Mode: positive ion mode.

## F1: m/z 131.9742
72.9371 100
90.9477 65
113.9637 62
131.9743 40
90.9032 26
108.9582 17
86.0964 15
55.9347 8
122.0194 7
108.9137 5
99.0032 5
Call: Reads as iron adduct ion (FeC2H6NO2+). RT 4.2 min.

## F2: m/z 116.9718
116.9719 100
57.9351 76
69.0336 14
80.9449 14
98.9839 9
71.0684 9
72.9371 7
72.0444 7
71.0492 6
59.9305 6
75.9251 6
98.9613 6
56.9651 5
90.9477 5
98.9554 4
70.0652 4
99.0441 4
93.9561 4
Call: Likely inorganic or metal-containing ion. RT 4.3 min.

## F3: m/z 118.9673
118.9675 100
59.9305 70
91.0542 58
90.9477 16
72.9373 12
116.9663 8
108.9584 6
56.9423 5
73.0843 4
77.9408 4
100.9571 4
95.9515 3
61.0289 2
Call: Likely inorganic or metal-containing ion. RT 4.2 min.

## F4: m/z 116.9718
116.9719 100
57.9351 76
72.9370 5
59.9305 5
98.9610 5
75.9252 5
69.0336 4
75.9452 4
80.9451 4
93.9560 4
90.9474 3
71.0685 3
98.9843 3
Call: Likely inorganic or metal-containing ion. RT 4.2 min.

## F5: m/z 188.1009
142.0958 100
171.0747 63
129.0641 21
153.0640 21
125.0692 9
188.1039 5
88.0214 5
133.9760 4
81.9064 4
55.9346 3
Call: Mass differences fit NH3 to 171.0747, H2O + NH3 to 153.0640, CH2O2 to 142.0958. RT 4.3 min.

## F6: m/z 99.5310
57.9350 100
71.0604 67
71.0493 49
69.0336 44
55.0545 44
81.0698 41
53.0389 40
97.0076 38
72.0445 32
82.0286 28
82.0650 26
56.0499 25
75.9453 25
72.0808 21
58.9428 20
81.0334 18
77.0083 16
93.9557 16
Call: Unassigned. RT 4.2 min.

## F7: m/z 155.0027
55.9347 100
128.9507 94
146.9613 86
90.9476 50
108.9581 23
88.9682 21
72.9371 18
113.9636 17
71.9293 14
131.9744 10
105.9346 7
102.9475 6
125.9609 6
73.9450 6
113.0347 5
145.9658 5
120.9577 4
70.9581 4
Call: Likely inorganic or metal-containing ion. RT 4.2 min.

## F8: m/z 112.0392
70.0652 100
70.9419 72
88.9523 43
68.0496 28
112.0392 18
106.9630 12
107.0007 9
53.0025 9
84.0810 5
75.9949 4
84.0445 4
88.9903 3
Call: Ion C5H6NO2+, likely [M+H]+ of C5H5NO2; structure open. Some main peaks are unassigned, so the spectrum may be mixed. RT 4.2 min.

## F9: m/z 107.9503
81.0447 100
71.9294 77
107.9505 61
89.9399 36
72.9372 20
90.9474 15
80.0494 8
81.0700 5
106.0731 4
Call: Likely inorganic or metal-containing ion. RT 4.2 min.

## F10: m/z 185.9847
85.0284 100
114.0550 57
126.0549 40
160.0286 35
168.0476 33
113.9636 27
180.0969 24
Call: Reads as iron adduct ion (FeC5H8NO3+). A better scan would help confirm this. RT 4.3 min.

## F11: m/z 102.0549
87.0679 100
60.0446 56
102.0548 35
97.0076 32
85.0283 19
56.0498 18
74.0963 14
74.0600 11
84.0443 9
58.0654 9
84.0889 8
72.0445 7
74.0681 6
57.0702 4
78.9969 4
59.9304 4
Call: The ion is C4H8NO2+. RT 4.3 min.

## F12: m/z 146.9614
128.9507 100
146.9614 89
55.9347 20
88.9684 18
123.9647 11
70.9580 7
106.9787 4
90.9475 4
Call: Likely inorganic or metal-containing ion. RT 4.2 min.

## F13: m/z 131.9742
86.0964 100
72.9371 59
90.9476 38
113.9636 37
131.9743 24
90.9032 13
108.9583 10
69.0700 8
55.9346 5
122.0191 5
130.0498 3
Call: Reads as iron adduct ion (FeC2H6NO2+). RT 4.3 min.

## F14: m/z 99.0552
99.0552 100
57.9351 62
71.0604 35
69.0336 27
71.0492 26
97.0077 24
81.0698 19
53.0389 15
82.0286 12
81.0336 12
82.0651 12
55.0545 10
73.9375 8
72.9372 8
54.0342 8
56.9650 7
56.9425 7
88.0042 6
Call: The ion is C4H7N2O+. RT 4.2 min.

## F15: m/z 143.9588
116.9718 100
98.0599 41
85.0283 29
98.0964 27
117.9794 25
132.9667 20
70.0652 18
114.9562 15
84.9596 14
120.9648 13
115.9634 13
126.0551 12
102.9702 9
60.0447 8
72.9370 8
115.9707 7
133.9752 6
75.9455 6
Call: Likely inorganic or metal-containing ion. RT 4.3 min.

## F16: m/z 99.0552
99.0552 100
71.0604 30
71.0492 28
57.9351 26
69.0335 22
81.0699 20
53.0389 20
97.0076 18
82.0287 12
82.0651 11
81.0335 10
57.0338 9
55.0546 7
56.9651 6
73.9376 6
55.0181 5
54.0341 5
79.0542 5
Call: The ion is C4H7N2O+. RT 4.3 min.

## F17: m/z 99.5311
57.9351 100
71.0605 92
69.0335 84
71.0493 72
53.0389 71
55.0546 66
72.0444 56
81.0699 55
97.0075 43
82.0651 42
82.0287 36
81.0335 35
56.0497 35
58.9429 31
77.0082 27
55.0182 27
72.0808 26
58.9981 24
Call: No confident match or formula. RT 4.3 min.

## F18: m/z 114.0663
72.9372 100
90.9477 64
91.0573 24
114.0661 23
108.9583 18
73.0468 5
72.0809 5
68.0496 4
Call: The ion is C4H8N3O+. A better scan would help confirm this. Some main peaks are unassigned, so the spectrum may be mixed. RT 4.3 min.

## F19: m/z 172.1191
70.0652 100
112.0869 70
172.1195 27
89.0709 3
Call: Ion C6H14N5O+, likely [M+H]+ of C6H13N5O; structure open. RT 4.3 min.
Peaks: 172.1195 C6H14N5O+ precursor | 112.0869 C5H10N3+ loss of CH4N2O | 70.0652 C4H8N+

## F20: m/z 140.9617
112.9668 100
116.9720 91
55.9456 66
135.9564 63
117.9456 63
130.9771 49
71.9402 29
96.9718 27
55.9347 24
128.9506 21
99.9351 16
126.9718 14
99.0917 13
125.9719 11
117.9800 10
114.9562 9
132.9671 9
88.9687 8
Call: Likely inorganic or metal-containing ion. RT 4.2 min.

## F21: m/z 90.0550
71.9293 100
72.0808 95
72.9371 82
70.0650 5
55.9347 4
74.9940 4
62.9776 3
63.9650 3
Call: Best ion formula, uncertain: C3H8NO2+. Some main peaks are unassigned, so the spectrum may be mixed. RT 4.2 min.

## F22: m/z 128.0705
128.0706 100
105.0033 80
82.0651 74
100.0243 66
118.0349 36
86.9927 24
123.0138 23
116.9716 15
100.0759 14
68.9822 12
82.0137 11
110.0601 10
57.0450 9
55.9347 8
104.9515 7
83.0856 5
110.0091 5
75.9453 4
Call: Best ion formula, uncertain: C6H10NO2+. RT 4.2 min.

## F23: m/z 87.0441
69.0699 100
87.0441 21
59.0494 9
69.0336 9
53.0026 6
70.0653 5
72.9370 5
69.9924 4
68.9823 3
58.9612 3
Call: The ion is C4H7O2+. A better scan would help confirm this. Some main peaks are unassigned, so the spectrum may be mixed. RT 4.2 min.

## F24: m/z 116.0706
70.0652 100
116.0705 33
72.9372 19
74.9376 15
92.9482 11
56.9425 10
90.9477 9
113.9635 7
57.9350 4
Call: Likely Proline, O=C(O)C1CCCN1 (C5H9NO2, [M+H]+). Likely class: Carboxylic acids and derivatives. RT 4.3 min.
Ranked candidates for C5H9NO2 [M+H]+: 0.82 Proline, O=C(O)C1CCCN1 | 0.18 none of these
Peaks: 116.0705 C5H10NO2+ precursor | 70.0652 C4H8N+ pyrrolinium (proline/pyrrolidine immonium)

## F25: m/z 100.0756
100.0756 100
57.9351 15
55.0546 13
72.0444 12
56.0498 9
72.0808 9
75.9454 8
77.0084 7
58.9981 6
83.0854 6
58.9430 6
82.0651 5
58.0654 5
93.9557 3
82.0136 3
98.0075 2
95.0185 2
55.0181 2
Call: The ion is C5H10NO+. RT 4.3 min.

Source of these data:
Organism or sample type: Homo sapiens
Sample metadata: method: LC-MS/MS positive, data-dependent MS2 setting IE1; material: serum
Title: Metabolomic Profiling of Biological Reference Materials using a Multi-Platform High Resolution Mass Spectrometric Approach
